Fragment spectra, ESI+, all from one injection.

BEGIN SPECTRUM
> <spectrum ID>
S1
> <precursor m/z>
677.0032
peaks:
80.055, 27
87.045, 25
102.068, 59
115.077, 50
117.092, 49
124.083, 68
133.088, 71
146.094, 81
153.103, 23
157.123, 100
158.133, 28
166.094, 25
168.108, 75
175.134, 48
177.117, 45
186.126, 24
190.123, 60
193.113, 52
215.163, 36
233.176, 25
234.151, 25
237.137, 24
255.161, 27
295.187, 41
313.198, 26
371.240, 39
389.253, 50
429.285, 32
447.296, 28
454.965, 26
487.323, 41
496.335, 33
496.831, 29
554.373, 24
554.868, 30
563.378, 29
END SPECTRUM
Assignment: Fragments with one fitting formula: 117.092 C6H13O2+, 87.045 C4H7O2+. No formula scored well. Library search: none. tR 9.9 min.

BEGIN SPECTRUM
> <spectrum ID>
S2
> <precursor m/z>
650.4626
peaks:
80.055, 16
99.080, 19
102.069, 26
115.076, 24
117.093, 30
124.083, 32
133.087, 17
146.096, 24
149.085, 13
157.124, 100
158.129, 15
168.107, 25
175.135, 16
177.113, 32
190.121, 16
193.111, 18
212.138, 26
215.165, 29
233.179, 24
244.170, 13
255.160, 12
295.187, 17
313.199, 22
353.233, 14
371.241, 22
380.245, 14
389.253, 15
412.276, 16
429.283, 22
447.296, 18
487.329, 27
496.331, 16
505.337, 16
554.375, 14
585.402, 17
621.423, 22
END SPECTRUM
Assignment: Fragments with one fitting formula: 146.096 C10H12N+, 115.076 C6H11O2+. No formula scored well. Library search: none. tR 9.6 min.

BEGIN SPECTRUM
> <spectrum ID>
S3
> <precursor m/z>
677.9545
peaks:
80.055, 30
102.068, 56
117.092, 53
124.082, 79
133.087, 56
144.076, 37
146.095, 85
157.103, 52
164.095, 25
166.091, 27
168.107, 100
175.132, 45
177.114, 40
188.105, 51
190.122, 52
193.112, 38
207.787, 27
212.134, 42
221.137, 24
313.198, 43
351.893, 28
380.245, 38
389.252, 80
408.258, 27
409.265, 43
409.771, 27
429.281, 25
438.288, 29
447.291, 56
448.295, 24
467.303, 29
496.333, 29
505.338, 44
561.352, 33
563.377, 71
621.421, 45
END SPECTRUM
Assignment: Fragments with one fitting formula: 157.103 C12H13+, 144.076 C5H10N3O2+. No formula scored well. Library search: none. tR 9.7 min.

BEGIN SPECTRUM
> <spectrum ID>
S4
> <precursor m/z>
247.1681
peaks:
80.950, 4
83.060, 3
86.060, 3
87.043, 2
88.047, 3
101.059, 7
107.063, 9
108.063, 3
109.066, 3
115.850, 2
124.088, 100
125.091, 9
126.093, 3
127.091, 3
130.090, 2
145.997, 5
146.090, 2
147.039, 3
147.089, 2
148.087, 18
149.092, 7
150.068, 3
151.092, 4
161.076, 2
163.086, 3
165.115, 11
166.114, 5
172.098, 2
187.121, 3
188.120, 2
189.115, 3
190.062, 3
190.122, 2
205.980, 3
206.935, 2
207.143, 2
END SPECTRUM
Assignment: Ion formula probably C12H19N6+. The call may need more than this one scan. tR 9.7 min.
Annotated peaks: m/z 148.087 C8H10N3+

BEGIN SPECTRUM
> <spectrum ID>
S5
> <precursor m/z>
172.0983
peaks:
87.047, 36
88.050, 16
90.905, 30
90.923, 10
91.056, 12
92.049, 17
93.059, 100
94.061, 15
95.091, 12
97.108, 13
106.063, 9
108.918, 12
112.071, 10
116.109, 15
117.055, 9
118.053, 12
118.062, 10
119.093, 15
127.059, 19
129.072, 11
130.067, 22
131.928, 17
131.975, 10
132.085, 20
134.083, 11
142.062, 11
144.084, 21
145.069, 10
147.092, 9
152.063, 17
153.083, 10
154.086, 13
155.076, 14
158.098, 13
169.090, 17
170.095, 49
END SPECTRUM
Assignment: Ion formula probably C8H14NO3+. This scan alone may not settle the call. Much of the strong signal is not assigned to this ion. tR 10.0 min.

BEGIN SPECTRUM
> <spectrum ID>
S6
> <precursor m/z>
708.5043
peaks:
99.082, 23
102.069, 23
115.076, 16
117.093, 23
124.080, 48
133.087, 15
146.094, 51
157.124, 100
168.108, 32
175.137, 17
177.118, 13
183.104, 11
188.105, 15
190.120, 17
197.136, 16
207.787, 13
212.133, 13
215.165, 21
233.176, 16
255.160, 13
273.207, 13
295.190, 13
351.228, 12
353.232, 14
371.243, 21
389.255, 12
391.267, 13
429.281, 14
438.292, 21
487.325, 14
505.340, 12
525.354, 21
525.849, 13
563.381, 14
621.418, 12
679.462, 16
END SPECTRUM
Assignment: Fragments with one fitting formula: 157.124 C9H17O2+, 99.082 C6H11O+. No formula scored well. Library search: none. tR 10.1 min.

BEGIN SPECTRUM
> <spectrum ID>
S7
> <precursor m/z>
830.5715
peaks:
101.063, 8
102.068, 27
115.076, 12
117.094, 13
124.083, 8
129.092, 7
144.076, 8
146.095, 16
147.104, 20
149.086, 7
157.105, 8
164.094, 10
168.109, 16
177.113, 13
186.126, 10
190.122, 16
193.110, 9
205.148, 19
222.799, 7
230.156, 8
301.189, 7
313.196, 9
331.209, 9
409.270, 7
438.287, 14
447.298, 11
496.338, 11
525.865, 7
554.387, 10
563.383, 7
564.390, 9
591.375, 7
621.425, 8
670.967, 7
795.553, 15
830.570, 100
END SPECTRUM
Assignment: Fragments with one fitting formula: 144.076 C5H10N3O2+, 129.092 C7H13O2+. No formula scored well. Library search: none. tR 9.5 min.

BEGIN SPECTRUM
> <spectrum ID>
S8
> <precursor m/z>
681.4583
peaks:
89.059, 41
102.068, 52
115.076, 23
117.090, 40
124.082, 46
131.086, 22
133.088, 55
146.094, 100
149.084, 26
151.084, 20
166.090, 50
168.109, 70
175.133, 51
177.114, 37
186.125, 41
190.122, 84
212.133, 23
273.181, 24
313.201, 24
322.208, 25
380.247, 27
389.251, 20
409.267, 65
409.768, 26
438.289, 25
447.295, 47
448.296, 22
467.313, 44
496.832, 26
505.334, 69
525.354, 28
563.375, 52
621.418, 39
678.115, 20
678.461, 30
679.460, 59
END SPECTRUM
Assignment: Fragments with one fitting formula: 131.086 C10H11+, 115.076 C6H11O2+, 89.059 C4H9O2+. Commonly read as 89.059 (polyethylene glycol unit), though other structures fit. No formula scored well. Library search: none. tR 10.0 min.

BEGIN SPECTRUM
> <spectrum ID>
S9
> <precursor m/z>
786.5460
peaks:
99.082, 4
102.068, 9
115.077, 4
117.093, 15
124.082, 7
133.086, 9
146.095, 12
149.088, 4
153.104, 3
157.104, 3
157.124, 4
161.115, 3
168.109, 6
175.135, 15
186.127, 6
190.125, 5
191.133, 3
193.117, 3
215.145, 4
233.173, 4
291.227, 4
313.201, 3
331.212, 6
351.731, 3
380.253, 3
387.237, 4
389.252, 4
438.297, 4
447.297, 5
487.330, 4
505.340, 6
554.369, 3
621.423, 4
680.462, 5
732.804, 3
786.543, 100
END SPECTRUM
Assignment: Fragments with one fitting formula: 153.104 C8H13N2O+, 115.077 C6H11O2+, 99.082 C6H11O+. No formula scored well. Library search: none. tR 9.6 min.

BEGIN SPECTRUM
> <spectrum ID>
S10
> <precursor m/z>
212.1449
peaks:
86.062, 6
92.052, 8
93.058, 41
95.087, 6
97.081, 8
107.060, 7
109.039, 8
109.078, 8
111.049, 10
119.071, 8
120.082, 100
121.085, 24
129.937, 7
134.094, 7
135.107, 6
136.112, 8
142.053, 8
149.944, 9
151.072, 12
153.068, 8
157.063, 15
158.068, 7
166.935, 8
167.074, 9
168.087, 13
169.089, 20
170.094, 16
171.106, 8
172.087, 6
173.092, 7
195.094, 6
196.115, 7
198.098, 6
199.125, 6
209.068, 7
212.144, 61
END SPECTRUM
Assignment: Likely formula C15H17N ([M+H]+, ion C15H18N+). This scan alone may not settle the call. tR 9.8 min.
Structure candidates for C15H17N [M+H]+, most likely first: 2-(4-phenylbutyl)pyridine, c1ccc(CCCCc2ccccn2)cc1: 0.11; N-phenyl-4-propan-2-ylaniline, CC(C)c1ccc(Nc2ccccc2)cc1: 0.03; not listed: 0.86
Annotated peaks: m/z 212.144 C15H18N+ precursor; m/z 136.112 C9H14N+; m/z 120.082 C8H10N+; m/z 95.087 C7H11+

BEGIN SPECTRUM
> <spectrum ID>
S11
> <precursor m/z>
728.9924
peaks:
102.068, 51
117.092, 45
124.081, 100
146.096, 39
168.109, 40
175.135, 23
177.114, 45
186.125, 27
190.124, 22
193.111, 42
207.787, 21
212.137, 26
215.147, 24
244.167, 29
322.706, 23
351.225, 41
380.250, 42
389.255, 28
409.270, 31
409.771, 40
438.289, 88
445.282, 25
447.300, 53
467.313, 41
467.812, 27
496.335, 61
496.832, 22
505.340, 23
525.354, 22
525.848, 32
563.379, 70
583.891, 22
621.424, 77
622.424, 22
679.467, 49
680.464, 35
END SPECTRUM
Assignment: Fragments with one fitting formula: 117.092 C6H13O2+. No formula scored well. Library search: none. tR 10.1 min.

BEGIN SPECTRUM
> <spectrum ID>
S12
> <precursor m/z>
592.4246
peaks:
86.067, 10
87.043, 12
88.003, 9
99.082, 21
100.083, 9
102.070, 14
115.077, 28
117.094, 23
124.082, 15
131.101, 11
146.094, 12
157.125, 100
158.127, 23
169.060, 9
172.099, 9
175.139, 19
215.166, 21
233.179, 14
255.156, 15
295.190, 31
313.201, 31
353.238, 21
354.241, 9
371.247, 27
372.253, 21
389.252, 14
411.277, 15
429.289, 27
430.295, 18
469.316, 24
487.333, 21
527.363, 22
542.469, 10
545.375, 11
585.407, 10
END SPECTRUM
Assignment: Fragments with one fitting formula: 115.077 C6H11O2+, 87.043 C4H7O2+. No formula scored well. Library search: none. tR 9.2 min.

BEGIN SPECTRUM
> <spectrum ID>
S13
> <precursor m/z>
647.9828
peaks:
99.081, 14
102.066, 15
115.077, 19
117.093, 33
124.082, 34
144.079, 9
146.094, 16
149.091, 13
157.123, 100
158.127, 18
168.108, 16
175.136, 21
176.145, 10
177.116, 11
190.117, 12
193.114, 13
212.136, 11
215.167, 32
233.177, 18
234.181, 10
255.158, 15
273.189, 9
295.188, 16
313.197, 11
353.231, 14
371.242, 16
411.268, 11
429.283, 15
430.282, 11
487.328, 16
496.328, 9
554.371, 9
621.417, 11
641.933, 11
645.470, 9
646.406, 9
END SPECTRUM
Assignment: Fragments with one fitting formula: 102.066 C3H8N3O+, 99.081 C6H11O+. No formula scored well. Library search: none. tR 9.6 min.

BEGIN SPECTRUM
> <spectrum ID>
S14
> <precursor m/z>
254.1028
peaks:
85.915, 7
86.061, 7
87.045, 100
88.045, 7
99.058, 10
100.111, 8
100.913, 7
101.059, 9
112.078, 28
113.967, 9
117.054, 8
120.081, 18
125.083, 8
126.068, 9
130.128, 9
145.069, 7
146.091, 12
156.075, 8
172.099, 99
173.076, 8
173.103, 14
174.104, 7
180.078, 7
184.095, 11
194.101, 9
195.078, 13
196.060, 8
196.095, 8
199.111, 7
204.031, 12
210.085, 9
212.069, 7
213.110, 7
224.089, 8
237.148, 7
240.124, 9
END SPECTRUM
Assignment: Fragments with one fitting formula: 120.081 C8H10N+, 117.054 C5H9O3+, 100.111 C6H14N+, 87.045 C4H7O2+, 86.061 C4H8NO+. Commonly read as 120.081 (phenylalanine immonium), though other structures fit. No formula scored well. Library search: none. tR 9.6 min.

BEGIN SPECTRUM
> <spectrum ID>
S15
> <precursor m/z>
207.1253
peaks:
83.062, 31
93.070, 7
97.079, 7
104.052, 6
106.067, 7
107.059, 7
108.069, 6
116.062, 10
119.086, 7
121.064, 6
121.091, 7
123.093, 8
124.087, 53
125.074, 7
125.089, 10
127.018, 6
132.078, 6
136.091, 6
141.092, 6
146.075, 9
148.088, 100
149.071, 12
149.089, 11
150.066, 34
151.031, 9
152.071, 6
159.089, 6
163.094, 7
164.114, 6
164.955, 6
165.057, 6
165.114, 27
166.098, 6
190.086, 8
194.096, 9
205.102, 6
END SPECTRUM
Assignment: Neutral losses: C3H9NO2 to 116.062. Fragments with one fitting formula: 141.092 C8H13O2+, 123.093 C7H11N2+. Formula candidates: C10H15N4O+ 0.10. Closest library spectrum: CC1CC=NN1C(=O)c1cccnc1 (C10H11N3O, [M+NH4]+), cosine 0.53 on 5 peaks; too weak to name it. tR 10.0 min.

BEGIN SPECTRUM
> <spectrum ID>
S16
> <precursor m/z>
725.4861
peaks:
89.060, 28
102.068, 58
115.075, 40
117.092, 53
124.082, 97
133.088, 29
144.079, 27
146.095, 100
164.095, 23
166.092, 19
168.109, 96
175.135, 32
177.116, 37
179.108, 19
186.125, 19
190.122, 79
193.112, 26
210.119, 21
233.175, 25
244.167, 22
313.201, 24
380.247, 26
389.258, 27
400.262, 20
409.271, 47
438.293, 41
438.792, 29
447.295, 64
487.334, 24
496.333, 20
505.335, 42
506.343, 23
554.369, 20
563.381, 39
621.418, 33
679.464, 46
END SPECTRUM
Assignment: Fragments with one fitting formula: 117.092 C6H13O2+, 89.060 C4H9O2+. Commonly read as 89.060 (polyethylene glycol unit), though other structures fit. No formula scored well. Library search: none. tR 9.8 min.

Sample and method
Source: Bacillus subtilis with Zea mays
Acquired on: maXis
Preparation in this study: Rhizosphere extracted with 80% methanol; maXis QTOF, C18 column, positive mode, 5 µL injection.
Extract: 80% methanol
Treatment: Bacillus subtilis inoculation
Method: C18 column, positive mode, maXis
Material: maize rhizosphere
Dataset: 2015 10 05 BacilliInteractions
